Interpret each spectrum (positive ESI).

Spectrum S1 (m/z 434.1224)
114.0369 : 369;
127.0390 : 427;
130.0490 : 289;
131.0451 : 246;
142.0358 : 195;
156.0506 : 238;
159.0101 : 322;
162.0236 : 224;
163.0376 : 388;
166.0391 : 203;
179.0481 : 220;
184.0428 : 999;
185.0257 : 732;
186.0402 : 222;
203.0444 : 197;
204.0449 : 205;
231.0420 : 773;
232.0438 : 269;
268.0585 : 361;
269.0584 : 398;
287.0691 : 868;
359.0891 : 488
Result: Ion C16H24N3O9S+, likely [M+H]+ of C16H23N3O9S; structure open. Observed at 155 s.
Fragment ions: 114.0369 C5H8NS+; 127.0390 C6H7O3+; 130.0490 C5H8NO3+; 131.0451 C4H7N2O3+; 156.0506 C3H10NO6+; 159.0101 C6H7O3S+; 162.0236 C8H6N2S+•; 184.0428 C8H10NO2S+; 185.0257 C8H9O3S+; 203.0444 C10H7N2O3+; 269.0584 C11H13N2O4S+; 287.0691 C11H15N2O5S+; 359.0891 C14H19N2O7S+

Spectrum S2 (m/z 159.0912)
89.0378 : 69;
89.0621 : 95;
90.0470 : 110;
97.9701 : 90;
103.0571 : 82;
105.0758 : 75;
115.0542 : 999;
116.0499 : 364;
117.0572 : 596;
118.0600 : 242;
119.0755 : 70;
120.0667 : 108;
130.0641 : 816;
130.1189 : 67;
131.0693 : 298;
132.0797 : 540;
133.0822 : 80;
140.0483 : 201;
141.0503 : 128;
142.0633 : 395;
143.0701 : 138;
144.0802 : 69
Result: Losses from the precursor: NH3 to 142.0633, HCN to 132.0797. Candidate ion formulas, none certain: C10H11N2+ (45% of fragment height). If right, neutral C10H10N2, [M+H]+. If C10H11N2+: main product ions: 132.0797 C9H10N+, 130.0641 C9H8N+, 116.0499 C8H6N+, 115.0542 C9H7+, 89.0378 C7H5+. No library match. Observed at 136 s.

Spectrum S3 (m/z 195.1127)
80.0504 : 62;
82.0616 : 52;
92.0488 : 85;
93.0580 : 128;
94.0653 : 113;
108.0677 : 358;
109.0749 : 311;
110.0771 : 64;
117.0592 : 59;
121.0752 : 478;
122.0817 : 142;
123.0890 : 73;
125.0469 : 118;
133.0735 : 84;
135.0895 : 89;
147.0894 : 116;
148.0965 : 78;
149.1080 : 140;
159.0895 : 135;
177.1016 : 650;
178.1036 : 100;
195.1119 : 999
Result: Ion C10H15N2O2+, likely [M+H]+ of C10H14N2O2; structure open. This scan alone may not settle the call. Observed at 126 s.
Fragment ions: 92.0488 C6H6N+; 93.0580 C6H7N+•; 94.0653 C6H8N+; 108.0677 C6H8N2+•; 109.0749 C6H9N2+; 121.0752 C7H9N2+; 125.0469 C6H7NO2+•; 177.1016 C10H13N2O+; 195.1119 C10H15N2O2+ precursor

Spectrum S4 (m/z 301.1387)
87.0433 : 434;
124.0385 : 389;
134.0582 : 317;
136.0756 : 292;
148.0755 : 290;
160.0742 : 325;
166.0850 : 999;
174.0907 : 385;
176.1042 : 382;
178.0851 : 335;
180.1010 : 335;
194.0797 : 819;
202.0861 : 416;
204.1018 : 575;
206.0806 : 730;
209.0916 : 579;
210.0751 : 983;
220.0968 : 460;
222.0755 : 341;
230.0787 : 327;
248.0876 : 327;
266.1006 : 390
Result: Losses from the precursor: H2O + NH3 to 266.1006, C3H9NO2 to 210.0751. By mass alone: 136.0756 C8H10NO+, 87.0433 C4H7O2+. Candidate ion formulas, none certain: C13H21N2O6+ (88% of fragment height). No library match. Observed at 155 s.

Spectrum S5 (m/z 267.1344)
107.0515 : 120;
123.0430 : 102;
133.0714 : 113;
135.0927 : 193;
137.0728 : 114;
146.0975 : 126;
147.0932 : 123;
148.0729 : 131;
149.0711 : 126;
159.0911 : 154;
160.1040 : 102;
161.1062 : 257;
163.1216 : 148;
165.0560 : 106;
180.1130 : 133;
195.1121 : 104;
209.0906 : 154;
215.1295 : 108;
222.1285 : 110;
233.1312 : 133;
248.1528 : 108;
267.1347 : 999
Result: Best ion formula, uncertain: C13H19N2O4+. This ion alone may not settle the call. Observed at 124 s.

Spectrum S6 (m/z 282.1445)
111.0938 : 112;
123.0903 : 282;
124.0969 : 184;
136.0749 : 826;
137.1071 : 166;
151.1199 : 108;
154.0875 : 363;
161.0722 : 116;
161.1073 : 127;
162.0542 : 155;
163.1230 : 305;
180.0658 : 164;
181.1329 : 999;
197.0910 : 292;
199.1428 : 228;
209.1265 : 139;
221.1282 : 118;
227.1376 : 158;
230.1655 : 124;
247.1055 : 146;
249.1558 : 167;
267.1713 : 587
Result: By mass alone: 163.1230 C10H15N2+, 161.1073 C10H13N2+, 137.1071 C8H13N2+. No formula scored well. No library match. Observed at 141 s.

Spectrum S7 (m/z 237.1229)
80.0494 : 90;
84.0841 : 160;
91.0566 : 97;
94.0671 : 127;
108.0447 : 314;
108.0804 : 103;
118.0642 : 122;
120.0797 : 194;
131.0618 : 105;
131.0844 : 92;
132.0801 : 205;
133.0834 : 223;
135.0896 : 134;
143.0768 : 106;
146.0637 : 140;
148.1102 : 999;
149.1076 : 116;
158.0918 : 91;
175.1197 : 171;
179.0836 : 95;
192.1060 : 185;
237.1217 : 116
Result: Best ion formula, uncertain: C12H17N2O3+. Observed at 137 s.

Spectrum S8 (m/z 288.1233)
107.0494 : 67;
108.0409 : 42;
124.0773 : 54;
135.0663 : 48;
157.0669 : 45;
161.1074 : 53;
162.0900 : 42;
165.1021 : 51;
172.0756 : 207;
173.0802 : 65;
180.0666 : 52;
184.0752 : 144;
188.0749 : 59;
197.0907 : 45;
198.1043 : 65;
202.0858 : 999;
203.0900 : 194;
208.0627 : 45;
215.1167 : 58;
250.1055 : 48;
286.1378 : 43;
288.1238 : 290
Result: Best ion formula, uncertain: C16H18NO4+. Observed at 132 s.
Fragment ions: 107.0494 C7H7O+; 162.0900 C10H12NO+; 172.0756 C11H10NO+; 184.0752 C12H10NO+; 202.0858 C12H12NO2+; 288.1238 C16H18NO4+ precursor
Possible structures for C16H17NO4 [M+H]+ (probability): 15% flexinine, OC1CC2N3CCC2(c2cc4c(cc2C3)OCO4)C2OC12; 85% none of these

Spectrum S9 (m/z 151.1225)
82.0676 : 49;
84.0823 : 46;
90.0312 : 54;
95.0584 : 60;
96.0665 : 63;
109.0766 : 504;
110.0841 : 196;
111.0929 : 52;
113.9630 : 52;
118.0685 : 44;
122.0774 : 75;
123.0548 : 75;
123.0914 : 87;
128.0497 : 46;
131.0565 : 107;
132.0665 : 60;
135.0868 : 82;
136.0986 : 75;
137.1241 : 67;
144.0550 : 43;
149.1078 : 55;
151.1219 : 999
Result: Ion C9H15N2+, likely [M+H]+ of C9H14N2; structure open. Observed at 125 s.
Fragment ions: 109.0766 C6H9N2+; 123.0914 C7H11N2+; 136.0986 C8H12N2+•; 151.1219 C9H15N2+ precursor

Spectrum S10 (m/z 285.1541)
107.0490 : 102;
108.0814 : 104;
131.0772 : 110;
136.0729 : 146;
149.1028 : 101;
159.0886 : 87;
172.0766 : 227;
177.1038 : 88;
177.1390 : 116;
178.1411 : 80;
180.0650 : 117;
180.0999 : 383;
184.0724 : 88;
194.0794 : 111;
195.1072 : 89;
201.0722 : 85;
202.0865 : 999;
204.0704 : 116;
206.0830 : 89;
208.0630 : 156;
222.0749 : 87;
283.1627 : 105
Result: No formula scored well. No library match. Observed at 130 s.

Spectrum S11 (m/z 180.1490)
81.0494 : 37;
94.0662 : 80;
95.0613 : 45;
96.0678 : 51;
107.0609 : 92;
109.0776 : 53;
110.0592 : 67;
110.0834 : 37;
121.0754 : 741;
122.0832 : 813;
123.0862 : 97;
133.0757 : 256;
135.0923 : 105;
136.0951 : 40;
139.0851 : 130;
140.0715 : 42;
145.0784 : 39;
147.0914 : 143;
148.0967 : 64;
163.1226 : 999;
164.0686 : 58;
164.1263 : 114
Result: Best ion formula, uncertain: C10H18N3+. This ion alone may not settle the call. Observed at 131 s.
Fragment ions: 107.0609 C6H7N2+; 121.0754 C7H9N2+; 122.0832 C7H10N2+•; 135.0923 C8H11N2+; 163.1226 C10H15N2+

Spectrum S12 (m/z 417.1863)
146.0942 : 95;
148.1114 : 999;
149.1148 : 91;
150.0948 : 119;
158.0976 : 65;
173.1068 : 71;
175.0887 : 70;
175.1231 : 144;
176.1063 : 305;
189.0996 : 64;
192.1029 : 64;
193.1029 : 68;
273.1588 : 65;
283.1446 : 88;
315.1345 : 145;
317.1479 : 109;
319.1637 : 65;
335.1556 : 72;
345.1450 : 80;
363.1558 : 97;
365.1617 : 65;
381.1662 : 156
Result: By mass alone: 173.1068 C11H13N2+, 148.1114 C10H14N+. Candidate ion formulas, none certain: C18H29N2O9+ (71% of fragment height). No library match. Observed at 151 s.

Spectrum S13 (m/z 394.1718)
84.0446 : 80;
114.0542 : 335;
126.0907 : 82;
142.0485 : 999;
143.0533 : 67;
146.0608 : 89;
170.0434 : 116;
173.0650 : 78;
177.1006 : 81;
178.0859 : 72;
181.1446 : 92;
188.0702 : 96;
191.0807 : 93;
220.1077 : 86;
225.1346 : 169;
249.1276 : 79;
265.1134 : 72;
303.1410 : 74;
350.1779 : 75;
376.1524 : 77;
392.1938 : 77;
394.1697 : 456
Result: Best ion formula, uncertain: C17H24N5O6+. Observed at 143 s.
Fragment ions: 84.0446 C4H6NO+; 114.0542 C5H8NO2+; 126.0907 C7H12NO+; 142.0485 C4H6N4O2+•; 178.0859 C10H12NO2+; 181.1446 C9H17N4+; 188.0702 C11H10NO2+; 191.0807 C10H11N2O2+; 220.1077 C11H14N3O2+; 225.1346 C10H17N4O2+; 265.1134 C8H17N4O6+; 394.1697 C17H24N5O6+ precursor

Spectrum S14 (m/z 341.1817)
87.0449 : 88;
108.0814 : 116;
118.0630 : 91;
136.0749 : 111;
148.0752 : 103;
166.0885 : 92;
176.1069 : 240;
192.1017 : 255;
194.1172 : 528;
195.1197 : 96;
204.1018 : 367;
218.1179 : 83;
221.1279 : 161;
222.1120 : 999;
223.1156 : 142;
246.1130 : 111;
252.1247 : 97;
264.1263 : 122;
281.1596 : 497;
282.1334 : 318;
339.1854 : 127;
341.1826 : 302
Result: Losses from the precursor: C2H4O2 to 281.1596. Candidate ion formulas, none certain: C15H25N4O5+ (71% of fragment height). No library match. Observed at 148 s.

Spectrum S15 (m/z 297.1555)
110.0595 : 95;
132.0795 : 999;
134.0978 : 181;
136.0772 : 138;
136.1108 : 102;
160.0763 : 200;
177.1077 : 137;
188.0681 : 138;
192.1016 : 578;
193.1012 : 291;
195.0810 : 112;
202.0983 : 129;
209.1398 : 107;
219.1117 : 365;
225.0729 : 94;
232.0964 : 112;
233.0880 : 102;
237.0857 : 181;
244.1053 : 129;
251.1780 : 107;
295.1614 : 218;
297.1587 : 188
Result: No formula scored well. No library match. Observed at 149 s.

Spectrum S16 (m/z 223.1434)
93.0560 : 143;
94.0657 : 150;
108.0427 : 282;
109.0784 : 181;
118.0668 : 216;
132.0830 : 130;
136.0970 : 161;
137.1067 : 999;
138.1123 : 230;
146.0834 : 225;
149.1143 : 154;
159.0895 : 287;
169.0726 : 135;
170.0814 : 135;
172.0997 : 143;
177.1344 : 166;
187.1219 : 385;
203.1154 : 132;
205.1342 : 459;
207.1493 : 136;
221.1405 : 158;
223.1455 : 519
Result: Losses from the precursor: 2 H2O to 187.1219. By mass alone: 137.1067 C8H13N2+. No formula scored well. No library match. Observed at 130 s.

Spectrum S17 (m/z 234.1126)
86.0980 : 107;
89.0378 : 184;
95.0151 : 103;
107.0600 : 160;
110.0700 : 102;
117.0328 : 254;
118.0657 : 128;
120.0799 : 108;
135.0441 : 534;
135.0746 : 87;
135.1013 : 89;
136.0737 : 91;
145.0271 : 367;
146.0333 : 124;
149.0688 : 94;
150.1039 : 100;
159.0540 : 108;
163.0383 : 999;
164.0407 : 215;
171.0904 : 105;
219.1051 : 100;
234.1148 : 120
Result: Ion C13H16NO3+, likely [M+H]+ of C13H15NO3; structure open. Observed at 150 s.
Fragment ions: 89.0378 C7H5+; 117.0328 C8H5O+; 118.0657 C8H8N+; 120.0799 C8H10N+; 135.0441 C8H7O2+; 145.0271 C9H5O2+; 150.1039 C10H14O+•; 163.0383 C9H7O3+
Possible structures for C13H15NO3 [M+H]+ (probability): 15% 3-(3,4-dihydroxyphenyl)-1-pyrrolidin-1-ylprop-2-en-1-one, O=C(C=Cc1ccc(O)c(O)c1)N1CCCC1; 85% none of these

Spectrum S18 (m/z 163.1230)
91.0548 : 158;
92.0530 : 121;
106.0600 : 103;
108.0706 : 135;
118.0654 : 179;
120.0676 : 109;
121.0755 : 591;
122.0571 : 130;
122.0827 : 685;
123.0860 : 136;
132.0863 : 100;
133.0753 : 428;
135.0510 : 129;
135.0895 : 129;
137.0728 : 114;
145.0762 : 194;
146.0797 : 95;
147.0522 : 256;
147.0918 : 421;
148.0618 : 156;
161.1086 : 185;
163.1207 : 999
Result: Losses from the precursor: C3H6 to 121.0755, C2H7N to 118.0654. By mass alone: 147.0918 C9H11N2+, 133.0753 C8H9N2+, 121.0755 C7H9N2+, 118.0654 C8H8N+, 91.0548 C7H7+. No formula scored well. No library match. Observed at 132 s.

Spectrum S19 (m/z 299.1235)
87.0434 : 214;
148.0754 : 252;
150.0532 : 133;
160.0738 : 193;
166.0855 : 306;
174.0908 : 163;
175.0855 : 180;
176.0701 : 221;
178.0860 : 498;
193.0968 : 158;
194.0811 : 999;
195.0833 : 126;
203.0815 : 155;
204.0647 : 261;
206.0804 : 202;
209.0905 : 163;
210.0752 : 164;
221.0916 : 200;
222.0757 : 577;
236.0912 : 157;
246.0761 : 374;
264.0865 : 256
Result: Best ion formula, uncertain: C13H19N2O6+. Observed at 157 s.
Fragment ions: 87.0434 C4H7O2+; 148.0754 C9H10NO+; 166.0855 C9H12NO2+; 174.0908 C11H12NO+; 175.0855 C10H11N2O+; 176.0701 C10H10NO2+; 178.0860 C10H12NO2+; 193.0968 C10H13N2O2+; 194.0811 C10H12NO3+; 203.0815 C11H11N2O2+; 204.0647 C11H10NO3+; 206.0804 C11H12NO3+; 209.0905 C10H13N2O3+; 210.0752 C10H12NO4+; 221.0916 C11H13N2O3+; 222.0757 C11H12NO4+; 236.0912 C12H14NO4+; 246.0761 C13H12NO4+; 264.0865 C13H14NO5+

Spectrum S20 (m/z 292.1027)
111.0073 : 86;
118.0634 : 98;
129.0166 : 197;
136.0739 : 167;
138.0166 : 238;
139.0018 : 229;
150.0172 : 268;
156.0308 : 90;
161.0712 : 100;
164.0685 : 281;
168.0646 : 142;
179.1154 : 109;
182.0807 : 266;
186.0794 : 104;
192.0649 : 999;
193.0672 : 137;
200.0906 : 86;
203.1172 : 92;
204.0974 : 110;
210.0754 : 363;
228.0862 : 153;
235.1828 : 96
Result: Best ion formula, uncertain: C11H18NO8+. This scan alone may not settle the call. Observed at 141 s.
Fragment ions: 111.0073 C5H3O3+; 150.0172 C7H4NO3+; 168.0646 C8H10NO3+; 182.0807 C9H12NO3+; 192.0649 C10H10NO3+; 200.0906 C9H14NO4+; 210.0754 C10H12NO4+; 228.0862 C10H14NO5+

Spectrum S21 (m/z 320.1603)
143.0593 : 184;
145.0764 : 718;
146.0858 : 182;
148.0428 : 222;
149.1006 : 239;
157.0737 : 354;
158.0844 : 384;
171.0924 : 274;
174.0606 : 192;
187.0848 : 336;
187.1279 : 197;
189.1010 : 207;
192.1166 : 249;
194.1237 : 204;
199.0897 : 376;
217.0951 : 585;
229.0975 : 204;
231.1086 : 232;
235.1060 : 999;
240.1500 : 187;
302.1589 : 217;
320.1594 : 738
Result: Best ion formula, uncertain: C16H22N3O4+. Observed at 122 s.

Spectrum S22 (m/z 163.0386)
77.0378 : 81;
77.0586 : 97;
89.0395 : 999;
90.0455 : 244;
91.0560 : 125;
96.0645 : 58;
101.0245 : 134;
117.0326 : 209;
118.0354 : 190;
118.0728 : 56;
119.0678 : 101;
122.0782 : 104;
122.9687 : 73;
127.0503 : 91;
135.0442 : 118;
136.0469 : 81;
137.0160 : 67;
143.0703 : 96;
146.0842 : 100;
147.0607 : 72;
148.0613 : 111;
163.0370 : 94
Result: The ion is C9H7O3+. Observed at 152 s.

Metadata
Source: Solanum tuberosum
MS platform: maXis Impact
This injection: strain: Purple Majesty; material: potato tuber; treatment: Fries; flesh color: Purple; method: C18 reversed-phase, positive polarity, maXis Impact
Study: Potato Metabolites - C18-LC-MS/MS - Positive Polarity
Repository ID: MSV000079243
